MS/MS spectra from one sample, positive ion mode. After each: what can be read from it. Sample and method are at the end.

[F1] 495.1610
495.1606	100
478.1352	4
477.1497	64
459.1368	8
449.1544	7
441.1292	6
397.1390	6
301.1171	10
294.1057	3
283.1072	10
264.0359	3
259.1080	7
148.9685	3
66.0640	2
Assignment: Best ion formula, uncertain: C25H28NaO9+. This ion alone may not settle the call. RT = 223 s

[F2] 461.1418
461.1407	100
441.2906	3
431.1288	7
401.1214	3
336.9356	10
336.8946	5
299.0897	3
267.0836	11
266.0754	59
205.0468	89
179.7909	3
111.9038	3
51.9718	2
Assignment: Likely formula C21H26O10 ([M+Na]+, ion C21H26NaO10+). (p = 0.87). RT = 223 s.
Peaks:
461.1407 C21H26NaO10+ precursor
267.0836 C11H16NaO6+
266.0754 C11H15NaO6+•
205.0468 C9H10NaO4+
Chance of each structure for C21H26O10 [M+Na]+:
COc1cc(C(=O)C(CO)Oc2c(OC)cc(C(O)C(O)CO)cc2OC)ccc1O (in silico) (23%)
other (77%)

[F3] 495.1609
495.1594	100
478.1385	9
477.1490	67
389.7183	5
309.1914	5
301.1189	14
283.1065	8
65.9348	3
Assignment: Tentative formulas, best first: C18H33NaO12P+ 0.15. RT = 224 s

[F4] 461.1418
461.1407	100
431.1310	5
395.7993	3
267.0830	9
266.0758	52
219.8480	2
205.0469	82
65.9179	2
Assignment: Likely formula C21H26O10 ([M+Na]+, ion C21H26NaO10+). (p = 0.88). RT = 224 s.
Peaks:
461.1407 C21H26NaO10+ precursor
431.1310 C20H24NaO9+ (CH2O lost)
267.0830 C11H16NaO6+
266.0758 C11H15NaO6+•
205.0469 C9H10NaO4+
Chance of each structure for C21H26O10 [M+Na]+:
COc1cc(C(=O)C(CO)Oc2c(OC)cc(C(O)C(O)CO)cc2OC)ccc1O (in silico) (23%)
other (77%)

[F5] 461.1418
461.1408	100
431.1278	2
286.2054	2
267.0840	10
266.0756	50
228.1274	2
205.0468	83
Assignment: Likely formula C21H26O10 ([M+Na]+, ion C21H26NaO10+). (p = 0.88). RT = 225 s.
Peaks:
461.1408 C21H26NaO10+ precursor
267.0840 C11H16NaO6+
266.0756 C11H15NaO6+•
205.0468 C9H10NaO4+
Chance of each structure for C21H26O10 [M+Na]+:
COc1cc(C(=O)C(CO)Oc2c(OC)cc(C(O)C(O)CO)cc2OC)ccc1O (in silico) (23%)
other (77%)

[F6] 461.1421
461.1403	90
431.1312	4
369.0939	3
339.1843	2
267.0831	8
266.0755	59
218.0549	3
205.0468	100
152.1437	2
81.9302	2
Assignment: Likely formula C21H26O10 ([M+Na]+, ion C21H26NaO10+). (p = 0.88). RT = 226 s.
Peaks:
461.1403 C21H26NaO10+ precursor
431.1312 C20H24NaO9+ (CH2O lost)
267.0831 C11H16NaO6+
266.0755 C11H15NaO6+•
205.0468 C9H10NaO4+
Chance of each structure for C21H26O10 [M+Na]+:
COc1cc(C(=O)C(CO)Oc2c(OC)cc(C(O)C(O)CO)cc2OC)ccc1O (in silico) (23%)
other (77%)

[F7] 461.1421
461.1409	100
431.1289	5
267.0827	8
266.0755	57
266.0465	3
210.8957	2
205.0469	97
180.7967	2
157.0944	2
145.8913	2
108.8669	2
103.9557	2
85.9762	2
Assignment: Likely formula C21H26O10 ([M+Na]+, ion C21H26NaO10+). (p = 0.88). RT = 227 s.
Peaks:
461.1409 C21H26NaO10+ precursor
266.0755 C11H15NaO6+•
205.0469 C9H10NaO4+
Chance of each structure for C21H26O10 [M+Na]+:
COc1cc(C(=O)C(CO)Oc2c(OC)cc(C(O)C(O)CO)cc2OC)ccc1O (in silico) (23%)
other (77%)

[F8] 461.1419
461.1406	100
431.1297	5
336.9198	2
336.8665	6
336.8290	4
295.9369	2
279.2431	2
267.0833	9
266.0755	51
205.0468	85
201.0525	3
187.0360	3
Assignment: Likely formula C21H26O10 ([M+Na]+, ion C21H26NaO10+). (p = 0.88). RT = 228 s.
Peaks:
461.1406 C21H26NaO10+ precursor
431.1297 C20H24NaO9+ (CH2O lost)
267.0833 C11H16NaO6+
266.0755 C11H15NaO6+•
205.0468 C9H10NaO4+
Chance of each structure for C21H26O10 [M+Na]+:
COc1cc(C(=O)C(CO)Oc2c(OC)cc(C(O)C(O)CO)cc2OC)ccc1O (in silico) (23%)
other (77%)

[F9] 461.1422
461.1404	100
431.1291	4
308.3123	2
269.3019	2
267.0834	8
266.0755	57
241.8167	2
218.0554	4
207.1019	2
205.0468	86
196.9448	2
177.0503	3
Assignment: Likely formula C21H26O10 ([M+Na]+, ion C21H26NaO10+). (p = 0.88). RT = 229 s.
Peaks:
461.1404 C21H26NaO10+ precursor
267.0834 C11H16NaO6+
266.0755 C11H15NaO6+•
205.0468 C9H10NaO4+
Chance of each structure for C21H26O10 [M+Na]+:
COc1cc(C(=O)C(CO)Oc2c(OC)cc(C(O)C(O)CO)cc2OC)ccc1O (in silico) (23%)
other (77%)

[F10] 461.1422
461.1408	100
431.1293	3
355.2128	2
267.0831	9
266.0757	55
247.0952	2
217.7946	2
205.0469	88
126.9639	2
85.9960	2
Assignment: Likely formula C21H26O10 ([M+Na]+, ion C21H26NaO10+). (p = 0.88). RT = 230 s.
Peaks:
461.1408 C21H26NaO10+ precursor
267.0831 C11H16NaO6+
266.0757 C11H15NaO6+•
205.0469 C9H10NaO4+
Chance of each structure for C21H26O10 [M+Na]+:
COc1cc(C(=O)C(CO)Oc2c(OC)cc(C(O)C(O)CO)cc2OC)ccc1O (in silico) (23%)
other (77%)

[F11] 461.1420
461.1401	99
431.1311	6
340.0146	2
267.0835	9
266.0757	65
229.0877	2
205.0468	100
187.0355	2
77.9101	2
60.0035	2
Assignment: Likely formula C21H26O10 ([M+Na]+, ion C21H26NaO10+). (p = 0.88). RT = 230 s.
Peaks:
461.1401 C21H26NaO10+ precursor
431.1311 C20H24NaO9+ (CH2O lost)
267.0835 C11H16NaO6+
266.0757 C11H15NaO6+•
205.0468 C9H10NaO4+
Chance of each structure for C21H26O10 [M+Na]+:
COc1cc(C(=O)C(CO)Oc2c(OC)cc(C(O)C(O)CO)cc2OC)ccc1O (in silico) (23%)
other (77%)

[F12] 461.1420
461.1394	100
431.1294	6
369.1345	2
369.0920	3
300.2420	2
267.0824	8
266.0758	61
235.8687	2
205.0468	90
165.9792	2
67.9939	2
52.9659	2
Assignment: Likely formula C21H26O10 ([M+Na]+, ion C21H26NaO10+). (p = 0.88). RT = 231 s.
Peaks:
461.1394 C21H26NaO10+ precursor
266.0758 C11H15NaO6+•
205.0468 C9H10NaO4+
Chance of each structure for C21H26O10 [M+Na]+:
COc1cc(C(=O)C(CO)Oc2c(OC)cc(C(O)C(O)CO)cc2OC)ccc1O (in silico) (23%)
other (77%)

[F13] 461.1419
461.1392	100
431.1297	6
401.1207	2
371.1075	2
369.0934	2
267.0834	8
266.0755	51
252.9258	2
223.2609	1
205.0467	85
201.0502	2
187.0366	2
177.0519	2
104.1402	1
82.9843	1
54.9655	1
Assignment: Tentative formulas, best first: C21H24F3O8+ 0.40. RT = 232 s

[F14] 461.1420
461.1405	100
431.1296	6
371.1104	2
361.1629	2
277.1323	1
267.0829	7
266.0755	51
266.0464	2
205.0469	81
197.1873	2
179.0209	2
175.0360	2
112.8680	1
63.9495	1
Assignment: Likely formula C21H26O10 ([M+Na]+, ion C21H26NaO10+). (p = 0.88). RT = 233 s.
Peaks:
461.1405 C21H26NaO10+ precursor
431.1296 C20H24NaO9+ (CH2O lost)
267.0829 C11H16NaO6+
266.0755 C11H15NaO6+•
205.0469 C9H10NaO4+
Chance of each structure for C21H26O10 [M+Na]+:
COc1cc(C(=O)C(CO)Oc2c(OC)cc(C(O)C(O)CO)cc2OC)ccc1O (in silico) (23%)
other (77%)

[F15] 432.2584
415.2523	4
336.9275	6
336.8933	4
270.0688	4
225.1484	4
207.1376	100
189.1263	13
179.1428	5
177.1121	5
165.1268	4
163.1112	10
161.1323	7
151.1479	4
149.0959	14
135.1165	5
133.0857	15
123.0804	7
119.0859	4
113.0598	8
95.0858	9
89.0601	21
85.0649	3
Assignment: Likely formula C21H34O8 ([M+NH4]+, ion C21H38NO8+). (p = 0.76). RT = 234 s.
Peaks:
225.1484 C13H21O3+
207.1376 C13H19O2+
179.1428 C12H19O+
177.1121 C8H17O4+
163.1112 C11H15O+
161.1323 C12H17+
149.0959 C10H13O+
135.1165 C10H15+
133.0857 C6H13O3+
123.0804 C8H11O+
119.0859 C9H11+
113.0598 C6H9O2+
95.0858 C7H11+
89.0601 C4H9O2+

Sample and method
Sample origin: Aloiampelos ciliaris
Mass spectrometer: Orbitrap Fusion
Sample: material: stem; setting: botanical garden, adult live plants
Study: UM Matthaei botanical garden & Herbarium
